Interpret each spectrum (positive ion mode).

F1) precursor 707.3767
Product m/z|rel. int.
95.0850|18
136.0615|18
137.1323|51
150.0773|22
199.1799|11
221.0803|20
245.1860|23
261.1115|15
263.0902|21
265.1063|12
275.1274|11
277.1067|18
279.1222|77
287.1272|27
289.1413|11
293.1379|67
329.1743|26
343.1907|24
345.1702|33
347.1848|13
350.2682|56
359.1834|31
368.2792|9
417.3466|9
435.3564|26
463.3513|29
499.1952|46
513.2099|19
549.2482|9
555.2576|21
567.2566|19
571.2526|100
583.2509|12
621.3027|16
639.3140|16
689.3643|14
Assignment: Precursor loses H2O to 689.3643, C5H8 to 639.3140. By mass alone: 137.1323 C10H17+, 95.0850 C7H11+. Formula candidates: C29H59N2O17+, score 0.14. tR 517 s.

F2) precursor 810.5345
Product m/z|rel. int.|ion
199.0553|18|
379.1588|7|C16H27O10+
397.2567|75|C22H37O6+
539.2810|6|C28H43O10+
577.3660|9|
595.3819|83|C33H55O9+
774.6243|5|
775.5385|7|
792.5849|39|
793.5297|100|C44H75NO11+•
Assignment: The ion is C44H76NO12+. A better scan would help confirm this. Confidence 0.97. tR 537 s.

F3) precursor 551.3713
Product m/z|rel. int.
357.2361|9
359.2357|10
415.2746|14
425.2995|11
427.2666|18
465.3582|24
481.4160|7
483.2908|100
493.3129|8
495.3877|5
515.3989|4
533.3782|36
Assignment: Ion formula probably C35H51O5+. A better scan would help confirm this. Some main peaks are unassigned, so the spectrum may be mixed. tR 521 s.

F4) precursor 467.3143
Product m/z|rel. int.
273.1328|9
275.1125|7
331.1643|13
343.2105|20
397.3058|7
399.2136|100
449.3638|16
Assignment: The ion is C30H43O4+. A better scan would help confirm this. Some main peaks are unassigned, so the spectrum may be mixed. tR 529 s.

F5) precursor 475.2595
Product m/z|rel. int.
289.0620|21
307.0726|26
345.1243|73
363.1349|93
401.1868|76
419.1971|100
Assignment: Precursor loses C4H8 to 419.1971. Formula candidates: C27H40O5P+, score 0.52. If right, neutral C27H39O5P, [M+H]+. Assuming C27H40O5P+: peaks explained: 419.1971 C23H32O5P+, 401.1868 C23H30O4P+, 363.1349 C19H24O5P+, 345.1243 C19H22O4P+, 307.0726 C15H16O5P+, 289.0620 C15H14O4P+. tR 516 s.

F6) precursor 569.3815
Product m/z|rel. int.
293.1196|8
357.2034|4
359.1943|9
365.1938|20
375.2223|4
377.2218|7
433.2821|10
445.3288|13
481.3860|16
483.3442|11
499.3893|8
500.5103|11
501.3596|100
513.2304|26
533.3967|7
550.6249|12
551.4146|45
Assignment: The ion is C35H53O6+. A better scan would help confirm this. tR 535 s.

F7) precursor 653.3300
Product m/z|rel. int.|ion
209.0807|5|
221.0804|8|
223.0965|5|
239.0911|10|
261.1115|7|
275.1273|10|
277.1061|20|
277.1422|6|
279.1219|15|
287.1272|14|
293.1378|100|
294.1803|8|C15H24N3O3+
305.1372|5|
307.1526|5|
317.1361|5|
333.1694|8|
341.1741|5|
343.1895|16|
347.1846|8|
359.1843|67|
361.1992|9|
409.2365|6|
427.2464|4|
429.1522|4|
501.2102|5|C23H34N4NaO5S+
513.2104|29|C24H34N4NaO5S+
567.2569|4|C28H40N4NaO5S+ (loss of C5H10O)
569.2779|15|
584.2580|5|
585.2677|20|C28H42N4NaO6S+ (loss of C5H8)
635.3250|9|C33H48N4NaO5S+ (loss of H2O)
653.3321|10|C33H50N4NaO6S+ precursor
Assignment: Ion formula probably C33H50N4NaO6S+. A better scan would help confirm this. Confidence 0.64. tR 521 s.
Possible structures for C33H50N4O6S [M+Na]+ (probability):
Remikiren, CC(C)(C)S(=O)(=O)CC(Cc1ccccc1)C(=O)NC(Cc1cnc[nH]1)C(=O)NC(CC1CCCCC1)C(O)C(O)C1CC1: 0.25
not listed: 0.75

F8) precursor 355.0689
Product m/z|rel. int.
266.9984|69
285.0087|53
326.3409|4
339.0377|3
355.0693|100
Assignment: Likely siloxane background ion. Confidence 0.95. tR 533 s.

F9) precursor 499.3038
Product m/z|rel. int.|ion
133.1008|6|C10H13+
135.1165|26|C10H15+
147.0801|21|C10H11O+
221.0804|11|C12H13O4+
239.0913|11|C12H15O5+
259.1327|8|C16H19O3+
261.1112|6|C15H17O4+
273.1475|7|C17H21O3+
275.1268|11|C16H19O4+
277.1427|8|C16H21O4+
279.1222|11|C15H19O5+
287.1270|16|C17H19O4+
305.1373|10|C17H21O5+
307.1514|7|
325.1799|7|C21H25O3+
327.1946|7|C21H27O3+
329.1743|15|C20H25O4+
337.1786|6|C22H25O3+
343.1889|9|C21H27O4+
345.1705|7|
347.1846|15|C20H27O5+
355.1898|18|C22H27O4+
357.1707|11|
359.1843|11|C21H27O5+
373.2000|22|C22H29O5+
374.1709|8|C21H26O6+•
375.1807|24|C21H27O6+
411.2522|13|C26H35O4+ (loss of C4H8O2)
413.2318|8|C25H33O5+ (loss of C5H10O)
425.2312|11|C26H33O5+ (loss of C4H10O)
429.2634|13|C26H37O5+ (loss of C4H6O)
430.2343|27|C25H34O6+•
431.2419|16|C25H35O6+ (loss of C5H8)
443.2419|36|C26H35O6+ (loss of C4H8)
481.2891|15|
499.3015|100|C30H43O6+ precursor
Assignment: Ion C30H43O6+, likely [M+H]+ of C30H42O6; structure open. Confidence 0.71. tR 527 s.

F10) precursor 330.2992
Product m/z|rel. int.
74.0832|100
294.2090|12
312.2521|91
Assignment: Ion formula probably C19H40NO3+. A better scan would help confirm this. Some main peaks are unassigned, so the spectrum may be mixed. tR 543 s.

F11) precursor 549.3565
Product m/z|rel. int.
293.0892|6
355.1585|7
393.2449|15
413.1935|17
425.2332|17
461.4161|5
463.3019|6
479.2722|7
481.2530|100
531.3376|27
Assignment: Ion formula probably C36H45N4O+. A better scan would help confirm this. Some main peaks are unassigned, so the spectrum may be mixed. tR 529 s.

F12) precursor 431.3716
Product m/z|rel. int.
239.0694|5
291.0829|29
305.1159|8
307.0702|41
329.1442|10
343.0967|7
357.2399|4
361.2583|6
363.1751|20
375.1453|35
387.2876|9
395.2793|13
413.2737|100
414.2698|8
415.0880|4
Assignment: Ion formula probably C25H51O5+. Another ion of the same compound would help confirm this. Some main peaks are unassigned, so the spectrum may be mixed. tR 539 s.

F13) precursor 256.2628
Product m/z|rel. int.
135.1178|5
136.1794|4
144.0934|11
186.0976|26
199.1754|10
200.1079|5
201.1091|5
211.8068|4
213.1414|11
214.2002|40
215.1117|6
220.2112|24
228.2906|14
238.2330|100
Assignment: Ion formula probably C16H34NO+. A better scan would help confirm this. Some main peaks are unassigned, so the spectrum may be mixed. tR 537 s.

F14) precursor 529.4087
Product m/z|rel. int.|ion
95.0850|47|C7H11+
97.1007|32|C7H13+
107.0852|10|C8H11+
109.1008|39|C8H13+
111.0800|9|C7H11O+
111.1164|17|C8H15+
121.1008|29|C9H13+
123.1165|25|C9H15+
125.0957|15|C8H13O+
129.0905|8|C7H13O2+
135.1165|32|C10H15+
137.1322|13|C10H17+
139.1114|19|C9H15O+
149.1322|28|C11H17+
153.1271|20|C10H17O+
157.0240|17|
163.1477|17|C12H19+
167.1426|17|C11H19O+
177.1634|12|C13H21+
181.1584|13|C12H21O+
191.1789|10|C14H23+
195.1740|11|C13H23O+
209.1891|9|C14H25O+
317.3194|28|C23H41+
327.3035|8|
335.3300|45|C23H43O+
345.3146|45|
363.3249|100|C24H43O2+
381.3358|39|C24H45O3+
395.2828|37|
399.3459|25|C24H47O4+
437.3616|63|C27H49O4+ (loss of C3H8O3)
455.3723|84|C27H51O5+ (loss of C3H6O2)
473.3297|23|
511.4016|8|
529.4122|37|C30H57O7+ precursor
Assignment: Ion formula probably C30H57O7+. Confidence 0.56. tR 529 s.

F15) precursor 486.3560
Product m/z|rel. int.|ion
91.0538|5|C7H7+
93.0694|5|C7H9+
95.0852|11|C7H11+
107.0852|7|C8H11+
109.1010|11|C8H13+
121.1009|8|C9H13+
123.1166|6|C9H15+
133.1008|100|C10H13+
134.1042|45|
135.1168|9|C10H15+
149.1318|6|C11H17+
191.1068|5|C12H15O2+
239.1651|4|
241.1795|9|C14H25O3+
242.2483|6|C15H32NO+
290.2681|6|C16H36NO3+
315.2304|34|C21H31O2+
326.2344|9|
344.1951|5|
361.1982|6|
362.2010|10|
370.3325|7|
468.3991|5|
Assignment: Ion C30H48NO4+, likely [M+NH4]+ of C30H44O4; structure open. Confidence 0.72. tR 535 s.

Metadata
Source given for the study: soil microbial community
Acquired on: LTQ Orbitrap Velos Pro
Time: 30 min after wet-up
Method: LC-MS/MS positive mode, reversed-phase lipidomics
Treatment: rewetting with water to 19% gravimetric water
Material: arid grassland soil
Study: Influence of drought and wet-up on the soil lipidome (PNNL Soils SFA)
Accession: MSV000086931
